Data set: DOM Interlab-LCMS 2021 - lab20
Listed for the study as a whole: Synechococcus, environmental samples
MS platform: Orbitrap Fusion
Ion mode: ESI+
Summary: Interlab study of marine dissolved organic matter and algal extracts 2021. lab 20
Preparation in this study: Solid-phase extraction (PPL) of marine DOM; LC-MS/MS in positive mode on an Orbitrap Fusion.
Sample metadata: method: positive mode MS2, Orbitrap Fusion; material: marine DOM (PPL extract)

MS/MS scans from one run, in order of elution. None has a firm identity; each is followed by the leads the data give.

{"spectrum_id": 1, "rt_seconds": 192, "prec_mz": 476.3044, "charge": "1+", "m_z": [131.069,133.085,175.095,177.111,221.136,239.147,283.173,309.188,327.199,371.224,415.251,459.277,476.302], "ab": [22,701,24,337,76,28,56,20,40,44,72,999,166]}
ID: [M+NH4]+ of C20H42O11, probably decaethylene glycol, OCCOCCOCCOCCOCCOCCOCCOCCOCCOCCO. Likely class: Organooxygen compounds.
Annotated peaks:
- m/z 476.302 precursor
- m/z 459.277 C20H43O11+
- m/z 415.251 C18H39O10+ (piece *OCCOCCOCCOCCOCCOCCOCCOCCOCCO)
- m/z 371.224 C16H35O9+ (piece *OCCOCCOCCOCCOCCOCCOCCOCCO)
- m/z 283.173 C12H27O7+ (piece *OCCOCCOCCOCCOCCOCCO)
- m/z 221.136 C10H21O5+ (piece *CCOCCOCCOCCOCCO)
- m/z 177.111 C8H17O4+ (piece *CCOCCOCCOCCO)
- m/z 133.085 C6H13O3+ (piece *CCOCCOCCO)
Possible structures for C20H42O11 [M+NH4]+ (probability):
- decaethylene glycol, OCCOCCOCCOCCOCCOCCOCCOCCOCCOCCO, p=0.85
- not listed, p=0.15

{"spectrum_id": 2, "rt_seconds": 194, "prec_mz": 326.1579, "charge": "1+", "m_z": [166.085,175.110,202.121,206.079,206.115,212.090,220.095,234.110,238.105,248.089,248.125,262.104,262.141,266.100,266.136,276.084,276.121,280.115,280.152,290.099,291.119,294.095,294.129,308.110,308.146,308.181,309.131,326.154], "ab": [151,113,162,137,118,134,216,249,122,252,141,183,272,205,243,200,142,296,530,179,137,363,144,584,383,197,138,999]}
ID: Losses from the precursor: CH2O2 to 280.152, C2H6O to 280.115, C2H4O2 to 266.136, CH2O2 + H2O to 262.141.

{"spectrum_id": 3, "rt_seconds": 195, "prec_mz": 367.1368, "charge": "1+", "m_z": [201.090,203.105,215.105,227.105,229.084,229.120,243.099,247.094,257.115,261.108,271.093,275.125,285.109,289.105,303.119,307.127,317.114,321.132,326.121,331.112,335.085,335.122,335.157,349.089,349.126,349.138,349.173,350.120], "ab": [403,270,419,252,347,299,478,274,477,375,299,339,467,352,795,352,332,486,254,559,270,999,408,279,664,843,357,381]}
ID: Likely formula C18H22O8 ([M+H]+, ion C18H23O8+).
Annotated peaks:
- m/z 349.126 C18H21O7+
- m/z 321.132 C17H21O6+
- m/z 289.105 C16H17O5+
- m/z 285.109 C17H17O4+
- m/z 275.125 C16H19O4+
- m/z 271.093 C16H15O4+
- m/z 257.115 C16H17O3+
- m/z 247.094 C14H15O4+
- m/z 243.099 C15H15O3+
- m/z 229.120 C15H17O2+
- m/z 229.084 C14H13O3+
- m/z 227.105 C15H15O2+
- m/z 215.105 C14H15O2+
- m/z 203.105 C13H15O2+
- m/z 201.090 C13H13O2+

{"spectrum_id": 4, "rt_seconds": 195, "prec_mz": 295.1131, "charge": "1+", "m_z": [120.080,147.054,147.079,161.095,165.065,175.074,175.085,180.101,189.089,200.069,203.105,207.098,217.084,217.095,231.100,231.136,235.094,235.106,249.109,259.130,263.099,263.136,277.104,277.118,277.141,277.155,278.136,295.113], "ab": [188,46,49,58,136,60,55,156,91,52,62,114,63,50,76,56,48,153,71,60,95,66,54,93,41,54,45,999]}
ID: Not annotated.

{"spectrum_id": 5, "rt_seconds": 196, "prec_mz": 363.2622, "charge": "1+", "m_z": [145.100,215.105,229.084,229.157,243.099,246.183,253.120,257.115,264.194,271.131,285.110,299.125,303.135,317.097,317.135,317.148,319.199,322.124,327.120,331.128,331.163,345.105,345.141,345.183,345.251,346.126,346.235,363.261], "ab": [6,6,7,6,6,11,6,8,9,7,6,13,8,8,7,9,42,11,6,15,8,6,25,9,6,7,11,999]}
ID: Losses from the precursor: NH3 to 346.235, H2O to 345.251. By mass alone: 145.100 C11H13+.

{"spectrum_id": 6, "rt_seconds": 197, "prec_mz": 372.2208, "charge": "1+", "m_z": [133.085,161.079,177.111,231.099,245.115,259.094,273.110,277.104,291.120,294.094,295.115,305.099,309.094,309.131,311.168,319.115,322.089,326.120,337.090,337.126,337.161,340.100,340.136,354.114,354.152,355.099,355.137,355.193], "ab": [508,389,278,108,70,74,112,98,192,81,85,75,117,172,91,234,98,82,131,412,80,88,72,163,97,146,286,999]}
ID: Losses from the precursor: NH3 to 355.193. By mass alone: 161.079 C7H13O4+, 133.085 C6H13O3+. Commonly read as 133.085 (polyethylene glycol unit), though other structures fit.

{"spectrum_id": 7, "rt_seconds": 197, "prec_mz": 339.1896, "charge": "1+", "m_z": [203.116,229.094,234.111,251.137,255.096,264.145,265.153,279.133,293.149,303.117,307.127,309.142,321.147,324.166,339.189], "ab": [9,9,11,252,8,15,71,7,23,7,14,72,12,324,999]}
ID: Tentative composition C17H27N2O5+. This scan alone may not settle the call.
Annotated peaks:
- m/z 339.189 precursor
- m/z 324.166 C16H24N2O5+•
- m/z 309.142 C15H21N2O5+
- m/z 265.153 C14H21N2O3+
- m/z 251.137 C13H19N2O3+

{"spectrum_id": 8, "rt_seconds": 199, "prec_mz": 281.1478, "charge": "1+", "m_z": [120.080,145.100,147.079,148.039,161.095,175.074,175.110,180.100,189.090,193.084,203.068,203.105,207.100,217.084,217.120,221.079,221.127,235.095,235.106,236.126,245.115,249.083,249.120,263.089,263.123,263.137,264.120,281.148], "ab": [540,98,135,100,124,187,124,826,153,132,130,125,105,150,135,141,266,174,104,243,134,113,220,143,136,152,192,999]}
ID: Tentative composition C14H21N2O4+. The call may need more than this one scan.
Annotated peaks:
- m/z 281.148 precursor
- m/z 264.120 C14H18NO4+
- m/z 263.137 C14H19N2O3+
- m/z 236.126 C13H18NO3+
- m/z 235.106 C12H15N2O3+
- m/z 235.095 C13H15O4+
- m/z 221.127 C12H17N2O2+
- m/z 221.079 C12H13O4+
- m/z 217.084 C13H13O3+
- m/z 207.100 C12H15O3+
- m/z 203.105 C13H15O2+
- m/z 203.068 C12H11O3+
- m/z 193.084 C11H13O3+
- m/z 189.090 C12H13O2+
- m/z 180.100 C10H14NO2+
- m/z 175.110 C12H15O+
- m/z 175.074 C11H11O2+
- m/z 161.095 C11H13O+
- m/z 148.039 C8H6NO2+
- m/z 147.079 C10H11O+
- m/z 145.100 C11H13+
- m/z 120.080 C8H10N+

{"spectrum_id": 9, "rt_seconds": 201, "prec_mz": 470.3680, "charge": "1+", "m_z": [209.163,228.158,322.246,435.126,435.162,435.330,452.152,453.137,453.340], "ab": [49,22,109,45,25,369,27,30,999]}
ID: Tentatively O=C1CCCCCNC(=O)CCCCCNC(=O)CCCCCNC(=O)CCCCCN1 (C24H44N4O4, [M+NH4]+). This scan alone may not settle the call.
Annotated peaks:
- m/z 453.340 C24H45N4O4+
- m/z 435.330 C24H43N4O3+
- m/z 322.246 C18H32N3O2+
- m/z 209.163 C12H21N2O+
Possible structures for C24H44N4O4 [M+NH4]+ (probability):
- O=C1CCCCCNC(=O)CCCCCNC(=O)CCCCCNC(=O)CCCCCN1, p=0.55
- not listed, p=0.45

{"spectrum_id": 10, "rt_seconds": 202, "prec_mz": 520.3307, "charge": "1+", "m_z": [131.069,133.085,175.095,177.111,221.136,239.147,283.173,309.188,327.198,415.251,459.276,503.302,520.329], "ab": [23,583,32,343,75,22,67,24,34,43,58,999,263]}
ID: [M+NH4]+ of C22H46O12, probably undecaethylene glycol, OCCOCCOCCOCCOCCOCCOCCOCCOCCOCCOCCO. Likely class: Organooxygen compounds.
Annotated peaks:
- m/z 520.329 precursor
- m/z 503.302 C22H47O12+
- m/z 459.276 C20H43O11+ (piece *OCCOCCOCCOCCOCCOCCOCCOCCOCCOCCO)
- m/z 415.251 C18H39O10+ (piece *OCCOCCOCCOCCOCCOCCOCCOCCOCCO)
- m/z 283.173 C12H27O7+ (piece *OCCOCCOCCOCCOCCOCCO)
- m/z 221.136 C10H21O5+ (piece *CCOCCOCCOCCOCCO)
- m/z 177.111 C8H17O4+ (piece *CCOCCOCCOCCO)
- m/z 133.085 C6H13O3+ (piece *CCOCCOCCO)
Possible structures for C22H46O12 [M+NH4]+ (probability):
- undecaethylene glycol, OCCOCCOCCOCCOCCOCCOCCOCCOCCOCCOCCO, p=0.83
- not listed, p=0.17

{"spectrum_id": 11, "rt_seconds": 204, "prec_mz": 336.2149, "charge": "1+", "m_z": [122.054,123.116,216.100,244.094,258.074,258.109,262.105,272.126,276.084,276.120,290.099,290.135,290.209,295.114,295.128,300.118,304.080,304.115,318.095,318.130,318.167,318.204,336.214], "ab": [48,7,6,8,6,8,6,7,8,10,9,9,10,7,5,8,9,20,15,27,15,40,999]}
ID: Tentative composition C19H30NO4+. This scan alone may not settle the call.

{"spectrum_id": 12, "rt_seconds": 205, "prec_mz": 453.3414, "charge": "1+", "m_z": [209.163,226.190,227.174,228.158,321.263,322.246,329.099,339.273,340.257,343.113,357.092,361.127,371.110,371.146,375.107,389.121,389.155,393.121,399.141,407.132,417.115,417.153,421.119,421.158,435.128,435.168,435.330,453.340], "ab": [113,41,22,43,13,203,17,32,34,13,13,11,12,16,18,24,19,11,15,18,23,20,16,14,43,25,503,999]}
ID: Likely formula C24H44N4O4 ([M+H]+, ion C24H45N4O4+).
Annotated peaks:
- m/z 453.340 precursor
- m/z 435.330 C24H43N4O3+
- m/z 340.257 C18H34N3O3+
- m/z 339.273 C18H35N4O2+
- m/z 322.246 C18H32N3O2+
- m/z 228.158 C12H22NO3+
- m/z 227.174 C12H23N2O2+
- m/z 226.190 C12H24N3O+
- m/z 209.163 C12H21N2O+
Possible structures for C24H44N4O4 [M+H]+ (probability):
- O=C1CCCCCNC(=O)CCCCCNC(=O)CCCCCNC(=O)CCCCCN1, p=0.34
- CC1CCCC(=O)NCCCCCC(=O)NCCCCCC(=O)NCCCCCC(=O)N1 (in silico), p=0.05
- not listed, p=0.61

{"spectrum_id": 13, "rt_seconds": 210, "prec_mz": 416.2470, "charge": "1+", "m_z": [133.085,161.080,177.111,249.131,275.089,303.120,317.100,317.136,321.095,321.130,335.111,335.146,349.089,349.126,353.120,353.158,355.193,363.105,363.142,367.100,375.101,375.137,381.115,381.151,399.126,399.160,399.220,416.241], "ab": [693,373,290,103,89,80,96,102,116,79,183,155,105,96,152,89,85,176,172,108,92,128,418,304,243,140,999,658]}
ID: Losses from the precursor: NH3 to 399.220. By mass alone: 161.080 C7H13O4+, 133.085 C6H13O3+. Commonly read as 133.085 (polyethylene glycol unit), though other structures fit.

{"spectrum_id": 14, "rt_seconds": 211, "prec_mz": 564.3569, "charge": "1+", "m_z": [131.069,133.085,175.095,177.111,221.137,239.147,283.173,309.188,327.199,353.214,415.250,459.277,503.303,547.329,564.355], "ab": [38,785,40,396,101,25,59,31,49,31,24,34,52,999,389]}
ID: [M+NH4]+ of C24H50O13, probably dodecaethylene glycol, OCCOCCOCCOCCOCCOCCOCCOCCOCCOCCOCCOCCO. Likely class: Organooxygen compounds.
Annotated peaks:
- m/z 564.355 precursor
- m/z 547.329 C24H51O13+
- m/z 503.303 C22H47O12+ (piece *OCCOCCOCCOCCOCCOCCOCCOCCOCCOCCOCCO)
- m/z 327.199 C14H31O8+ (piece *OCCOCCOCCOCCOCCOCCOCCO)
- m/z 283.173 C12H27O7+ (piece *OCCOCCOCCOCCOCCOCCO)
- m/z 221.137 C10H21O5+ (piece *CCOCCOCCOCCOCCO)
- m/z 177.111 C8H17O4+ (piece *CCOCCOCCOCCO)
- m/z 175.095 C8H15O4+
- m/z 133.085 C6H13O3+ (piece *CCOCCOCCO)
Possible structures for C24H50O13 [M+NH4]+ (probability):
- dodecaethylene glycol, OCCOCCOCCOCCOCCOCCOCCOCCOCCOCCOCCOCCO, p=0.79
- not listed, p=0.21

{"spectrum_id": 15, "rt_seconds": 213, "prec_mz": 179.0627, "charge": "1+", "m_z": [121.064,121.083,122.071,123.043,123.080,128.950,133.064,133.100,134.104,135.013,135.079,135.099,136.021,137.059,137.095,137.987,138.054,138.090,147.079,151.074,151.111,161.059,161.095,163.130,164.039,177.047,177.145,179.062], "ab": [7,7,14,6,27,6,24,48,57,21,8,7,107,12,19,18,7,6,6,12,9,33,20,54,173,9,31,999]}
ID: Likely formula C9H10N2S ([M+H]+, ion C9H11N2S+).

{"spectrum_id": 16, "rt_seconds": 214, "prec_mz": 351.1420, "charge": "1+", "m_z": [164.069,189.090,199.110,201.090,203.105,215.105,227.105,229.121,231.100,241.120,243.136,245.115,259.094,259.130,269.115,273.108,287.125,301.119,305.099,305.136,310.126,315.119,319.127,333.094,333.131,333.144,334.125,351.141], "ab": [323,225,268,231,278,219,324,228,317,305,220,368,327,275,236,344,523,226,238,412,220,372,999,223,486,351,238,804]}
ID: Likely formula C18H22O7 ([M+H]+, ion C18H23O7+).
Annotated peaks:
- m/z 351.141 precursor
- m/z 333.131 C18H21O6+
- m/z 305.136 C17H21O5+
- m/z 305.099 C16H17O6+
- m/z 287.125 C17H19O4+
- m/z 269.115 C17H17O3+
- m/z 259.130 C16H19O3+
- m/z 259.094 C15H15O4+
- m/z 245.115 C15H17O3+
- m/z 243.136 C16H19O2+
- m/z 241.120 C16H17O2+
- m/z 231.100 C14H15O3+
- m/z 229.121 C15H17O2+
- m/z 227.105 C15H15O2+
- m/z 215.105 C14H15O2+
- m/z 203.105 C13H15O2+
- m/z 201.090 C13H13O2+
- m/z 199.110 C14H15O+
- m/z 189.090 C12H13O2+

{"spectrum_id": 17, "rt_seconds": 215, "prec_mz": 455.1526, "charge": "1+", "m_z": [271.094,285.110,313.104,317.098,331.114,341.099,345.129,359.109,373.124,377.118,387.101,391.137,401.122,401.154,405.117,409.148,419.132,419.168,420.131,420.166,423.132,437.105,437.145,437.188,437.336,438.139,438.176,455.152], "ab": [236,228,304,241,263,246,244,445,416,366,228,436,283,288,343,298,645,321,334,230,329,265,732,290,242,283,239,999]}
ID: Tentative composition C21H27O11+.

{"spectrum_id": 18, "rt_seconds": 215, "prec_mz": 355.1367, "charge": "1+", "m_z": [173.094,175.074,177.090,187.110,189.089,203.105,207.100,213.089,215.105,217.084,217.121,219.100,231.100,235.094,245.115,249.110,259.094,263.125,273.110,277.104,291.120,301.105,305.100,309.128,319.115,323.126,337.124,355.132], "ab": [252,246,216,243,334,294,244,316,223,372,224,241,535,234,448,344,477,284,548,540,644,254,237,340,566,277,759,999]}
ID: Losses from the precursor: 2 H2O to 319.115, 3 H2O to 301.105, CH2O2 + H2O to 291.120, C6H12O6 to 175.074.

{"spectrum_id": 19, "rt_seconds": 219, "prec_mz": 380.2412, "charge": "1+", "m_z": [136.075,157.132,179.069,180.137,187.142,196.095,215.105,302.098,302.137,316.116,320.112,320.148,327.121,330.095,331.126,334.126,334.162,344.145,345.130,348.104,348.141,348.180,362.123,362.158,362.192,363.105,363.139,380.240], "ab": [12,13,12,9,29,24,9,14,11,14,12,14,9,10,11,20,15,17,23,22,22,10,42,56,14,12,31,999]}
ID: By mass alone: 157.132 C8H17N2O+, 136.075 C8H10NO+. Commonly read as 136.075 (tyrosine immonium), though other structures fit.
